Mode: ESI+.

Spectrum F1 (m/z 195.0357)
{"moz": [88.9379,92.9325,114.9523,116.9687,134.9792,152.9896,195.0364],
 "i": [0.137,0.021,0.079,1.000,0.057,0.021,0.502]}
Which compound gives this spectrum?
Reads as inorganic or metal-containing ion. Estimated probability 0.80. RT 3.1 min.

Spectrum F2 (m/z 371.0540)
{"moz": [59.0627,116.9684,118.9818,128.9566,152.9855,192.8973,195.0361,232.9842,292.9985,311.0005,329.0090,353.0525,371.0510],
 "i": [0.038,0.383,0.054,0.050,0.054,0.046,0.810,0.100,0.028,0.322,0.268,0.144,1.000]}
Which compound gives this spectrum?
Reads as metal adduct ion. This scan alone may not settle the call. Estimated probability 0.76. RT 3.4 min.

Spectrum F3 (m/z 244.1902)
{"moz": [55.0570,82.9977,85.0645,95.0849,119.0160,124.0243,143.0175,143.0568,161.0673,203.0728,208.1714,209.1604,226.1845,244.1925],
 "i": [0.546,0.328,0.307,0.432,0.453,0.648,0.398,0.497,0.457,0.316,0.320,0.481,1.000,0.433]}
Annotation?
Ion formula C13H26NO3+; adduct and structure open. Much of the strong signal is not assigned to this ion. RT 3.1 min.

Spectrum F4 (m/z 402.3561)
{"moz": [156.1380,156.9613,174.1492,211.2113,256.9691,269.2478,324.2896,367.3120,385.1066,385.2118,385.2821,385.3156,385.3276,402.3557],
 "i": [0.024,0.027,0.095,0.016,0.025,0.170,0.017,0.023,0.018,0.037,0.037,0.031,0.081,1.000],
 "assignment": ["C9H18NO+","","C9H20NO2+","","","C17H33O2+ (C6H15NO2 lost)","C20H38NO2+ (C3H10O2 lost)","","","","","","","C23H48NO4+ (precursor)"]}
Identity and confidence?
Best ion formula, uncertain: C23H48NO4+. Estimated probability 0.79. RT 3.2 min.

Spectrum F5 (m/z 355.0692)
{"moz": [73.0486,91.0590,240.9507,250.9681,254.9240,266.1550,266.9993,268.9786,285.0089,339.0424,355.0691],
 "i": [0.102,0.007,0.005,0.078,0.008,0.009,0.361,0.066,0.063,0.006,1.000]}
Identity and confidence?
Reads as siloxane background ion. Estimated probability 0.95. RT 3.1 min.

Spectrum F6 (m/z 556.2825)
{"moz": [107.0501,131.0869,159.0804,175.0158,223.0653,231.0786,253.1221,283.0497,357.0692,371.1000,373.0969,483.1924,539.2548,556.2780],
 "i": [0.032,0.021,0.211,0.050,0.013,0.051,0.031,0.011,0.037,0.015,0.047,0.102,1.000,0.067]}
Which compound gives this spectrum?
Tentative formulas, best first: C30H39FN3O6+ (score 0.15, explains 88%). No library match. RT 3.0 min.

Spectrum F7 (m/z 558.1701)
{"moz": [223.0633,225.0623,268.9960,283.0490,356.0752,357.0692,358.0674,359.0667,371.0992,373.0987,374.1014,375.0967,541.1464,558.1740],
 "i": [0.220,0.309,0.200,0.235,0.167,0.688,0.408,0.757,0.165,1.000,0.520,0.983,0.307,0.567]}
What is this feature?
Losses from the precursor: NH3 to 541.1464. Tentative formulas, best first: C26H28N3O11+ (score 0.35, explains 100%). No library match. RT 3.1 min.

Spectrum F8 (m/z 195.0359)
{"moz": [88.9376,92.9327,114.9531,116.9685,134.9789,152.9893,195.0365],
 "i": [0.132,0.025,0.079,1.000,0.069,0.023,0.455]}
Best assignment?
Reads as inorganic or metal-containing ion. Estimated probability 0.80. RT 3.6 min.

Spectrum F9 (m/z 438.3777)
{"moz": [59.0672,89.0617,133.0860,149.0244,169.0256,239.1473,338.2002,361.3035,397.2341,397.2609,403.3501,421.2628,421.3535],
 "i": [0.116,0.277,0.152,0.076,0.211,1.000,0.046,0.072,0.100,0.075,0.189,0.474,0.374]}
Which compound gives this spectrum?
Best ion formula, uncertain: C23H52NO6+. This scan alone may not settle the call. RT 3.3 min.

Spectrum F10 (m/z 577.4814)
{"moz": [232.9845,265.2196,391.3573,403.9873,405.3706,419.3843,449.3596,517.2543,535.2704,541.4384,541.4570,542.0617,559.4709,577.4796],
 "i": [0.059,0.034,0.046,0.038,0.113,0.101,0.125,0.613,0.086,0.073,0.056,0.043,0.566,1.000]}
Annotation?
Best ion formula, uncertain: C36H65O5+. Another ion of the same compound would help confirm this. RT 3.3 min.

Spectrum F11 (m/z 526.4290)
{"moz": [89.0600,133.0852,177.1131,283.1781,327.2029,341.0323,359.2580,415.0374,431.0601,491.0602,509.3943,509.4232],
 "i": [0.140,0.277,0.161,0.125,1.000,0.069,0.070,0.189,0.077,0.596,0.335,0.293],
 "assignment": ["","","","","C14H31O8+ (C13H29N lost)","","","","","","",""]}
Annotation?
Best ion formula, uncertain: C27H60NO8+. The call may need more than this one scan. Estimated probability 0.72. RT 3.5 min.
Candidates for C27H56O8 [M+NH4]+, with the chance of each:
- CCCCCCCCCCCCCOCCOCCOCCOCCOCCOCCOCCO 7%
- CCCCCCCCCCCC(C)OCCOCCOCCOCCOCCOCCOCCO (in silico) 6%
- CC(C)CCCCCCCCCCOCCOCCOCCOCCOCCOCCOCCO 3%
- not listed 84%

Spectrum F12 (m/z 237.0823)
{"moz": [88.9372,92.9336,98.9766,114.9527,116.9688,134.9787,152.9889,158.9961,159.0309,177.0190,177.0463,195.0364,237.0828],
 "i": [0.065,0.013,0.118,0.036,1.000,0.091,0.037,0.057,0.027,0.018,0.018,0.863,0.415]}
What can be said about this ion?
Reads as calcium adduct ion (CaC8H21O3S+). Estimated probability 0.93. RT 2.9 min.

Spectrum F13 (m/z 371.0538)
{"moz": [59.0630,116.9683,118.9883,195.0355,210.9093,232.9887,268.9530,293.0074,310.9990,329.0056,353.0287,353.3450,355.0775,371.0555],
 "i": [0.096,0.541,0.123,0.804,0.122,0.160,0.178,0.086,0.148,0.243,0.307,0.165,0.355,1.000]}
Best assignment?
Reads as metal adduct ion. This scan alone may not settle the call. Estimated probability 0.76. RT 3.0 min.

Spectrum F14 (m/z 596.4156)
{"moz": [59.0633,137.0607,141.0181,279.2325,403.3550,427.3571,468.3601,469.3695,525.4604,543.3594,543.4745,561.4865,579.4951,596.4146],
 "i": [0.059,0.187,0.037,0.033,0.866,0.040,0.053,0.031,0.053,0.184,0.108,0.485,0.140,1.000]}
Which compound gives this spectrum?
Likely formula C33H54O8 ([M+NH4]+, ion C33H58NO8+). RT 3.0 min.

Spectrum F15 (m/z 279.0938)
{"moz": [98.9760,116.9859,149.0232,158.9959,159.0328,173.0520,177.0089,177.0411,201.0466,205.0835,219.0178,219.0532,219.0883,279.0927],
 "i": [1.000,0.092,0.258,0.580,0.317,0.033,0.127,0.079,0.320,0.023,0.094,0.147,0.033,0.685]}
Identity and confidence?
Ion formula C18H16OP+; adduct and structure open. Much of the strong signal is not assigned to this ion. RT 3.6 min.

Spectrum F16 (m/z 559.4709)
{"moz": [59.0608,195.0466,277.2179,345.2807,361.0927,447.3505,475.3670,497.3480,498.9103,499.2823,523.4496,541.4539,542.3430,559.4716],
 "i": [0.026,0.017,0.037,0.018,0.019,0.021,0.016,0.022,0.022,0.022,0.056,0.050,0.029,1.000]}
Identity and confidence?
Best ion formula, uncertain: C36H63O4+. RT 3.5 min.

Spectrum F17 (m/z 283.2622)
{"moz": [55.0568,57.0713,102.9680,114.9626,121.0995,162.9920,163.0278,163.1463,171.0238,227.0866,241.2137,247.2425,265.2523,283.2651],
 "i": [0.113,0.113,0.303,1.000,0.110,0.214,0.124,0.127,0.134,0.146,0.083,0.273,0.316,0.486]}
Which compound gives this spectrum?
Ion formula C18H35O2+; adduct and structure open. Much of the strong signal is not assigned to this ion. RT 3.1 min.

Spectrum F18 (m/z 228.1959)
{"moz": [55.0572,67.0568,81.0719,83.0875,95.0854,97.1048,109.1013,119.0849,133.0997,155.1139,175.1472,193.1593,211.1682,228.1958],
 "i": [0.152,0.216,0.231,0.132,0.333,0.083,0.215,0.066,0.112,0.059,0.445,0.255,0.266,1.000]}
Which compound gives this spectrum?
Ion formula C13H26NO2+; adduct and structure open. RT 3.1 min.

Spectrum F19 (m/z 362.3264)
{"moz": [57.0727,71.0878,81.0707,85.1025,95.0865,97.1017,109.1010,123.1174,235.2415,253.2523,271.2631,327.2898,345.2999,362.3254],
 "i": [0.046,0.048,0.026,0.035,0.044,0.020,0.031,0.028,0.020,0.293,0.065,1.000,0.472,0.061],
 "assignment": ["","","","","C7H11+","","","","","C17H33O+ (C3H11NO3 lost)","C17H35O2+ (C3H9NO2 lost)","C20H39O3+ (H2O + NH3 lost)","C20H41O4+ (NH3 lost)","C20H44NO4+ (precursor)"]}
Identity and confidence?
Likely the lipid MG 17:0 (C20H40O4, [M+NH4]+). Estimated probability 0.83. RT 3.2 min.

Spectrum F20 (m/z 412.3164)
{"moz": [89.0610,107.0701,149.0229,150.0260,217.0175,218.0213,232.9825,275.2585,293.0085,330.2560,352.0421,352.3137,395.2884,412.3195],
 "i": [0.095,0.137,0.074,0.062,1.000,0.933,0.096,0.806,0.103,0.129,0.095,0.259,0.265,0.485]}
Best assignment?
Low-mass fragments fit 107.0701 C4H11O3+, 89.0610 C4H9O2+. Formula: undetermined. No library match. RT 3.2 min.

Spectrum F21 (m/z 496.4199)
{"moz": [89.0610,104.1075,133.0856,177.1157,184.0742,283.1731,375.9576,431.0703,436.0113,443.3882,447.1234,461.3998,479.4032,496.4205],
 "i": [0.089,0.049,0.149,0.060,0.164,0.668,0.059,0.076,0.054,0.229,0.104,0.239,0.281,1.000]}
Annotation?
Best ion formula, uncertain: C26H58NO7+. RT 3.4 min.

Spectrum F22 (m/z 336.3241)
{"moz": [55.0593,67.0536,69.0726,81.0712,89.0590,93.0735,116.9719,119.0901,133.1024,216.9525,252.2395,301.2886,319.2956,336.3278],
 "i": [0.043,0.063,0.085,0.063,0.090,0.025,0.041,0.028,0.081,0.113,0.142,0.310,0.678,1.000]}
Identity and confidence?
Ion formula C22H42NO+; adduct and structure open. This scan alone may not settle the call. RT 3.3 min.

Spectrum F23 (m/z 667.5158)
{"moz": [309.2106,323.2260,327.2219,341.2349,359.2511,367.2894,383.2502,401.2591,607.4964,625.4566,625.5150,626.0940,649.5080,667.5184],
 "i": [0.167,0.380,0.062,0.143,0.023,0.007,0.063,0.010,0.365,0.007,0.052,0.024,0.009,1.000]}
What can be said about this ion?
Losses from the precursor: C2H4O2 to 607.4964. Tentative formulas, best first: C45H67N2O2+ (score 0.13, explains 84%). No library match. RT 3.3 min.

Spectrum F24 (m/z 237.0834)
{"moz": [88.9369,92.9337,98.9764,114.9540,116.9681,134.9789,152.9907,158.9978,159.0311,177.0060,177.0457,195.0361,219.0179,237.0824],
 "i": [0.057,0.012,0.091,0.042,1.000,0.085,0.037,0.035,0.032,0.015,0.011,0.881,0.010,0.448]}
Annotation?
Reads as calcium adduct ion (CaC8H21O3S+). Estimated probability 0.93. RT 3.4 min.

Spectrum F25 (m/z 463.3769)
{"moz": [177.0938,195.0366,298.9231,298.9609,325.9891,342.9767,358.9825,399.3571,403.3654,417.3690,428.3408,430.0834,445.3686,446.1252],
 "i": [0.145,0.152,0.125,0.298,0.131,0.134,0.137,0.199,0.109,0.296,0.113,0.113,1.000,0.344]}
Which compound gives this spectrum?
Best ion formula, uncertain: C29H51O4+. RT 3.5 min.

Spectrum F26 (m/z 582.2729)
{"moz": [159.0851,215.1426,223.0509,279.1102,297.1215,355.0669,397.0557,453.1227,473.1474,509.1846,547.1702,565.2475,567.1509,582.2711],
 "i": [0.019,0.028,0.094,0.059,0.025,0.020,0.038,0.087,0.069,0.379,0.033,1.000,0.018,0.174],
 "assignment": ["","","","","","","","C21H27O7P2+ (C8H19N lost)","","C25H35O7P2+ (C4H11N lost)","","C29H43O7P2+ (NH3 lost)","","C29H46NO7P2+ (precursor)"]}
Identity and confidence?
Best ion formula, uncertain: C29H46NO7P2+. Estimated probability 0.59. RT 3.6 min.

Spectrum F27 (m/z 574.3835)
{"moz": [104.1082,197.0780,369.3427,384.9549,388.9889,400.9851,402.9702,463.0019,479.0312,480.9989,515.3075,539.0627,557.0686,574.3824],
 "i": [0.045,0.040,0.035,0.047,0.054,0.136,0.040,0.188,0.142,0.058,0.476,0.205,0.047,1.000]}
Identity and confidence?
Ion formula C28H58NNaO7P+; adduct and structure open. RT 3.3 min.

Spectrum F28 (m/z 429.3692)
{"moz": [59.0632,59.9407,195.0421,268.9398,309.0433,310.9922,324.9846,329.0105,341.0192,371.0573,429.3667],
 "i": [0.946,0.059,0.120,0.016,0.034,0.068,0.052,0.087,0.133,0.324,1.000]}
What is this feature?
Best ion formula, uncertain: C24H49N2O4+. Another ion of the same compound would help confirm this. Much of the strong signal is not assigned to this ion. RT 3.6 min.

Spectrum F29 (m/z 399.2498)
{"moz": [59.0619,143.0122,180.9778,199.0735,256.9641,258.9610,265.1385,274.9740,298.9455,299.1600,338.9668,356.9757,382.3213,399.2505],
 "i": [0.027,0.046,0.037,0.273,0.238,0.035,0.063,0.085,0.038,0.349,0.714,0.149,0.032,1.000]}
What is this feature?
Best ion formula, uncertain: C18H40O7P+. RT 3.0 min.

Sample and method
Run details: run type: pooled QC; method: positive ion mode
Dataset: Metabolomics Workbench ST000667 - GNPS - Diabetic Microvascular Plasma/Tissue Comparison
